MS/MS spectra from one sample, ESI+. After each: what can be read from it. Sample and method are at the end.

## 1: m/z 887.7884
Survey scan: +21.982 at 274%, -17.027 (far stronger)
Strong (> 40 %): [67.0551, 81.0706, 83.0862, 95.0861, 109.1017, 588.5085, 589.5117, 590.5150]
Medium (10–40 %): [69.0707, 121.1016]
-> Low-mass fragments fit 109.1017 C8H13+, 95.0861 C7H11+, 83.0862 C6H11+, 81.0706 C6H9+, 69.0707 C5H9+, 67.0551 C5H7+. No confident formula. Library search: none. Elutes at 1143 s. Collision energy 27.5.

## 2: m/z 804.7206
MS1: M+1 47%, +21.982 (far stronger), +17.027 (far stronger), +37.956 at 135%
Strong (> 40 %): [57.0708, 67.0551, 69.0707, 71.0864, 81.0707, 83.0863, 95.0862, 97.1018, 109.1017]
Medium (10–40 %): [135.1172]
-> Ion formula probably C51H95O6+. Elutes at 1166 s. Collision energy 27.5.

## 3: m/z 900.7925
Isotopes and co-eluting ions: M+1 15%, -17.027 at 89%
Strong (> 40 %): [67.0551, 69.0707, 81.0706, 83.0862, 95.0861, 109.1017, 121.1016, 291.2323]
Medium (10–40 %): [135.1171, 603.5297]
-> Low-mass fragments fit 109.1017 C8H13+, 95.0861 C7H11+, 83.0862 C6H11+, 81.0706 C6H9+, 69.0707 C5H9+, 67.0551 C5H7+. No confident formula. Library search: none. Elutes at 1150 s. Collision energy 27.5.

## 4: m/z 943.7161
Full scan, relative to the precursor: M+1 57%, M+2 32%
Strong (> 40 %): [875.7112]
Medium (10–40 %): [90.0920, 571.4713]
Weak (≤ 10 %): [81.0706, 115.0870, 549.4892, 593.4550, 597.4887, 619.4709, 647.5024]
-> Composition C59H100KO6+; not identified further. Another ion of the same compound would help confirm this. Elutes at 1155 s. Collision energy 27.5.

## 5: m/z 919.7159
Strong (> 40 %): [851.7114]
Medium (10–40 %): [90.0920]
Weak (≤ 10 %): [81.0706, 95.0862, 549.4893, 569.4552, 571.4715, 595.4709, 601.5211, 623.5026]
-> Composition C57H100KO6+; not identified further. Another ion of the same compound would help confirm this. Elutes at 1173 s. Collision energy 27.5.

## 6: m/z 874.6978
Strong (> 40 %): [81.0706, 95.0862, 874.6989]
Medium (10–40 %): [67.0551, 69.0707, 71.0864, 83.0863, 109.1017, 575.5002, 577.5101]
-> Low-mass fragments fit 109.1017 C8H13+, 95.0862 C7H11+, 83.0863 C6H11+, 81.0706 C6H9+, 71.0864 C5H11+, 69.0707 C5H9+, 67.0551 C5H7+. No confident formula. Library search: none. The spectrum may be mixed. Elutes at 1140 s. Collision energy 27.5.

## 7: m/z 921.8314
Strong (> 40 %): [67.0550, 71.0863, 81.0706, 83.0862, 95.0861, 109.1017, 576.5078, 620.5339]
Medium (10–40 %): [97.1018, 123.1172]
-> Ion formula probably C57H110NO7+. The spectrum may be mixed. Elutes at 1155 s. Collision energy 27.5.

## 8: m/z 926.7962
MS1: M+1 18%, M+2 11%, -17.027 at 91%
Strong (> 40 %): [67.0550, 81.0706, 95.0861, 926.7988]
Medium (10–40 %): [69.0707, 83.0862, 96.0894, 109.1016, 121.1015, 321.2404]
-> Low-mass fragments fit 109.1016 C8H13+, 95.0861 C7H11+, 83.0862 C6H11+, 81.0706 C6H9+, 69.0707 C5H9+, 67.0550 C5H7+. No confident formula. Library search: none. Elutes at 1156 s. Collision energy 27.5.

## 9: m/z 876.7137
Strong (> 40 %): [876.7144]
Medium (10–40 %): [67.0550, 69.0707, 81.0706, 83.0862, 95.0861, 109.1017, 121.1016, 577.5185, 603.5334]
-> Ion formula probably C55H96NaO6+. Elutes at 1160 s. Collision energy 27.5.

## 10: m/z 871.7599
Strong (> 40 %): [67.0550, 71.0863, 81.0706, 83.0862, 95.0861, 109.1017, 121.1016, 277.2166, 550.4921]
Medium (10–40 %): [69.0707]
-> Ion formula probably C55H100NO6+. Elutes at 1168 s. Collision energy 27.5.

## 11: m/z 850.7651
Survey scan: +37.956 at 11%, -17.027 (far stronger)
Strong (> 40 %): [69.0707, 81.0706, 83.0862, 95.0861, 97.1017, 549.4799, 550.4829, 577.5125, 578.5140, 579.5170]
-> Low-mass fragments fit 97.1017 C7H13+, 95.0861 C7H11+, 83.0862 C6H11+, 81.0706 C6H9+, 69.0707 C5H9+. No confident formula. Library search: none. Elutes at 1156 s. Collision energy 27.5.

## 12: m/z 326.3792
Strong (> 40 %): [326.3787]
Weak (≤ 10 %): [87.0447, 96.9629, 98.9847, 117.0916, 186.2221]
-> Ion formula probably C22H48N+. Elutes at 1171 s. Collision energy 27.5.

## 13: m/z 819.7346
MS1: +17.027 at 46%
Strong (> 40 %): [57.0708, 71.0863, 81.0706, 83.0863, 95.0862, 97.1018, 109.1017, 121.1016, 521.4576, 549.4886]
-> Low-mass fragments fit 109.1017 C8H13+, 97.1018 C7H13+, 95.0862 C7H11+, 83.0863 C6H11+, 81.0706 C6H9+, 71.0863 C5H11+. No confident formula. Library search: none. Elutes at 1166 s. Collision energy 27.5.

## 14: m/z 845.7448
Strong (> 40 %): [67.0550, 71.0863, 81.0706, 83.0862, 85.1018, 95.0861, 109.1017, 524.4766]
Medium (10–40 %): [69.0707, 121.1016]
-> Ion formula probably C53H98NO6+. Elutes at 1157 s. Collision energy 27.5.

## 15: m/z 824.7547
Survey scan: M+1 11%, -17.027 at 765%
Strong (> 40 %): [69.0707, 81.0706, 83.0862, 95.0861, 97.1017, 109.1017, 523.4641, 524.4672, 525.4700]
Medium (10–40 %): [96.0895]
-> Low-mass fragments fit 109.1017 C8H13+, 97.1017 C7H13+, 95.0861 C7H11+, 83.0862 C6H11+, 81.0706 C6H9+, 69.0707 C5H9+. No confident formula. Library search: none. Elutes at 1160 s. Collision energy 27.5.

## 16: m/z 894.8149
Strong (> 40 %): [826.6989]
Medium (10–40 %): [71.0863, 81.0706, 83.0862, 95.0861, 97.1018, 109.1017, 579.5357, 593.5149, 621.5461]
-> Composition C55H108NO7+; not identified further. Confidence 0.96. The spectrum may be mixed. Elutes at 1164 s. Collision energy 27.5.
Peak assignments: 71.0863 C5H11+; 81.0706 C6H9+; 83.0862 C6H11+; 95.0861 C7H11+; 97.1018 C7H13+; 109.1017 C8H13+; 579.5357 C37H71O4+; 593.5149 C37H69O5+

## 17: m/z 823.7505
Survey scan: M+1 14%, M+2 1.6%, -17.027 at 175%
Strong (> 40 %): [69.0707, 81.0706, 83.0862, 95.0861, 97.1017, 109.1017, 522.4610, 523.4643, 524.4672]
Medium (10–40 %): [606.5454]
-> Composition C50H99N2O6+; not identified further. Another ion of the same compound would help confirm this. Confidence 0.96. Elutes at 1159 s. Collision energy 27.5.
Peak assignments: 69.0707 C5H9+; 81.0706 C6H9+; 83.0862 C6H11+; 95.0861 C7H11+; 97.1017 C7H13+; 109.1017 C8H13+

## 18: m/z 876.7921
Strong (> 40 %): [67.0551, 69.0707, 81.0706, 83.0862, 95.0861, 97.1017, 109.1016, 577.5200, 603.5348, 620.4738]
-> Ion formula probably C55H104NO6+. The selected precursor is its M+2 isotope peak. Confidence 0.81. The spectrum may be mixed. Elutes at 1158 s. Collision energy 27.5.

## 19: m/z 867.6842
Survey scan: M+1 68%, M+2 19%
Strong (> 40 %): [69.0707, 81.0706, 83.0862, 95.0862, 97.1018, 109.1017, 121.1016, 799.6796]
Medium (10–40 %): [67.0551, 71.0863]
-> Ion formula probably C53H96KO6+. Another ion of the same compound would help confirm this. Confidence 0.79. Elutes at 1155 s. Collision energy 27.5.
Peak assignments: 67.0551 C5H7+; 69.0707 C5H9+; 71.0863 C5H11+; 81.0706 C6H9+; 83.0862 C6H11+; 95.0862 C7H11+; 97.1018 C7H13+; 109.1017 C8H13+

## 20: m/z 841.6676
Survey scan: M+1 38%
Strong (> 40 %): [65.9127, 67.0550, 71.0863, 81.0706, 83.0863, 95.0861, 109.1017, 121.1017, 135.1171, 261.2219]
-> Ion formula probably C51H94KO6+. Elutes at 1161 s. Collision energy 27.5.
Peak assignments: 67.0550 C5H7+; 71.0863 C5H11+; 81.0706 C6H9+; 83.0863 C6H11+; 95.0861 C7H11+; 109.1017 C8H13+; 261.2219 C18H29O+

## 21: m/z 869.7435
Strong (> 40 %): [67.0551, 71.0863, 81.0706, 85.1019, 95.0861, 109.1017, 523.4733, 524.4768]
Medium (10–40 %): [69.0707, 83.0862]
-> Ion formula probably C55H98NO6+. Elutes at 1137 s. Collision energy 27.5.

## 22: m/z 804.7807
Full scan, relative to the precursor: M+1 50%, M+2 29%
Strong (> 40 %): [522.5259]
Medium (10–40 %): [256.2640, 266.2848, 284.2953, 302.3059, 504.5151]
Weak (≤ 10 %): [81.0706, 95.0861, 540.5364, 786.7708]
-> Ion formula probably C52H102NO4+. A better scan would help confirm this. Confidence 0.90. Elutes at 1145 s. Collision energy 27.5.
Peak assignments: 81.0706 C6H9+; 95.0861 C7H11+; 256.2640 C16H34NO+; 266.2848 C18H36N+; 284.2953 C18H38NO+; 302.3059 C18H40NO2+; 504.5151 C34H66NO+; 522.5259 C34H68NO2+; 540.5364 C34H70NO3+

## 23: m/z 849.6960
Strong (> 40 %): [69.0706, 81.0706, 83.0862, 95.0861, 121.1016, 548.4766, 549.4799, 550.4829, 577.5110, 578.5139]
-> Composition C53H94NaO6+; not identified further. Another ion of the same compound would help confirm this. The spectrum may be mixed. Elutes at 1163 s. Collision energy 27.5.

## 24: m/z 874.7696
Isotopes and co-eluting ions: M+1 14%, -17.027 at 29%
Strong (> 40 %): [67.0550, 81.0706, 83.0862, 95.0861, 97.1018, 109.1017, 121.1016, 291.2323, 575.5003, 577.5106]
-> Low-mass fragments fit 109.1017 C8H13+, 97.1018 C7H13+, 95.0861 C7H11+, 83.0862 C6H11+, 81.0706 C6H9+, 67.0550 C5H7+. No confident formula. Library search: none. Elutes at 1139 s. Collision energy 27.5.

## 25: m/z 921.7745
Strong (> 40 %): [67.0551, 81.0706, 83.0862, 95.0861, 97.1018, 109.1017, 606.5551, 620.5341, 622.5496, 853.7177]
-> Composition C59H102NO6+; not identified further. The selected precursor is its M+1 isotope peak. Confidence 0.96. The spectrum may be mixed. Elutes at 1163 s. Collision energy 27.5.

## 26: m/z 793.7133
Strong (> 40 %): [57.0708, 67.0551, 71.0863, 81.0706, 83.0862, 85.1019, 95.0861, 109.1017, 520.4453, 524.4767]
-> Ion formula probably C49H94NO6+. Elutes at 1158 s. Collision energy 27.5.

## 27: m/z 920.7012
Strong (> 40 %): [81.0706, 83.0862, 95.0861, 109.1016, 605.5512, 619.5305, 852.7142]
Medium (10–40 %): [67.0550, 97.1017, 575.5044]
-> Low-mass fragments fit 109.1016 C8H13+, 97.1017 C7H13+, 95.0861 C7H11+, 83.0862 C6H11+, 81.0706 C6H9+, 67.0550 C5H7+. No confident formula. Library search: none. The spectrum may be mixed. Elutes at 1160 s. Collision energy 27.5.

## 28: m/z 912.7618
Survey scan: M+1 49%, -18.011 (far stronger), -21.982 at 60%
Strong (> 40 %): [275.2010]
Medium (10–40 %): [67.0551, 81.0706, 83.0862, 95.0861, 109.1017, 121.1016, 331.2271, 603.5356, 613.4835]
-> Low-mass fragments fit 109.1017 C8H13+, 95.0861 C7H11+, 83.0862 C6H11+, 81.0706 C6H9+, 67.0551 C5H7+. No confident formula. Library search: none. Elutes at 1145 s. Collision energy 27.5.

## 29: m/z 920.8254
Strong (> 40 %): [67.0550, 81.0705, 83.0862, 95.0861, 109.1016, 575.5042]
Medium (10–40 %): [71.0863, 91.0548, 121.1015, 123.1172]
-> Ion formula probably C57H110NO7+. The spectrum may be mixed. Elutes at 1150 s. Collision energy 27.5.
Peak assignments: 67.0550 C5H7+; 71.0863 C5H11+; 81.0705 C6H9+; 83.0862 C6H11+; 91.0548 C7H7+; 95.0861 C7H11+; 109.1016 C8H13+; 575.5042 C37H67O4+

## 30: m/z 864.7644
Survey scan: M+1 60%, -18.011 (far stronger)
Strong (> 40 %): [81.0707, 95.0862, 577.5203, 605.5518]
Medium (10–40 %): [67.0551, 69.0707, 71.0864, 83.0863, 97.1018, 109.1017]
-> Low-mass fragments fit 109.1017 C8H13+, 97.1018 C7H13+, 95.0862 C7H11+, 83.0863 C6H11+, 81.0707 C6H9+, 71.0864 C5H11+, 69.0707 C5H9+, 67.0551 C5H7+. No confident formula. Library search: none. Elutes at 1171 s. Collision energy 27.5.

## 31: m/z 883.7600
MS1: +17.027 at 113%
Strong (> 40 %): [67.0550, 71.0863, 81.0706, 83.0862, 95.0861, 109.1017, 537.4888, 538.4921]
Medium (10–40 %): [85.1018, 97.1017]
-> Ion formula probably C56H100NO6+. Elutes at 1150 s. Collision energy 27.5.

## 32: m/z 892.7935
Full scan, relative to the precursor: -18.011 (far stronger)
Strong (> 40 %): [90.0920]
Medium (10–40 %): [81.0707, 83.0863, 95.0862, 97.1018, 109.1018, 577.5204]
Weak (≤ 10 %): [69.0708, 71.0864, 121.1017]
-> Low-mass fragments fit 109.1018 C8H13+, 97.1018 C7H13+, 95.0862 C7H11+, 90.0920 C4H12NO+, 83.0863 C6H11+, 81.0707 C6H9+, 71.0864 C5H11+, 69.0708 C5H9+. No confident formula. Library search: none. Elutes at 1166 s. Collision energy 27.5.

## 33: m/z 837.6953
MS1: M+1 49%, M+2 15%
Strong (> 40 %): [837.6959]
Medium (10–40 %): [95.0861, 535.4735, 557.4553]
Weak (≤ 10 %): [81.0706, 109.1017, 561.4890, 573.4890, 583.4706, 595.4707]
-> Likely formula C52H94O6 ([M+Na]+, ion C52H94NaO6+). Confidence 0.86. Elutes at 1141 s. Collision energy 27.5.
Peak assignments: 81.0706 C6H9+; 95.0861 C7H11+; 109.1017 C8H13+; 557.4553 C34H62NaO4+; 583.4706 C36H64NaO4+; 595.4707 C37H64NaO4+; 837.6959 C52H94NaO6+ precursor

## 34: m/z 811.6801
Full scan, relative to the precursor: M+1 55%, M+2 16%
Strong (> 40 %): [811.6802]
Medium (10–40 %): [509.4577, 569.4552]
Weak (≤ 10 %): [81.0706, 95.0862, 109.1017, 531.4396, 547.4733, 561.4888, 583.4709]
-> Ion formula probably C50H92NaO6+. Elutes at 1149 s. Collision energy 27.5.
Peak assignments: 81.0706 C6H9+; 95.0862 C7H11+; 109.1017 C8H13+; 531.4396 C32H60NaO4+; 569.4552 C35H62NaO4+; 583.4709 C36H64NaO4+; 811.6802 C50H92NaO6+ precursor

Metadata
Species: Homo sapiens
MS platform: Thermo Q Exactive Orbitrap
Study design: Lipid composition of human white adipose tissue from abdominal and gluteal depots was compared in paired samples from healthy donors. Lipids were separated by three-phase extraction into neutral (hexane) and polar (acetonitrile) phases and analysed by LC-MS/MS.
Material: adipose tissue
Clinical group: healthy
Extract: hexane phase (neutral lipids)
Sample: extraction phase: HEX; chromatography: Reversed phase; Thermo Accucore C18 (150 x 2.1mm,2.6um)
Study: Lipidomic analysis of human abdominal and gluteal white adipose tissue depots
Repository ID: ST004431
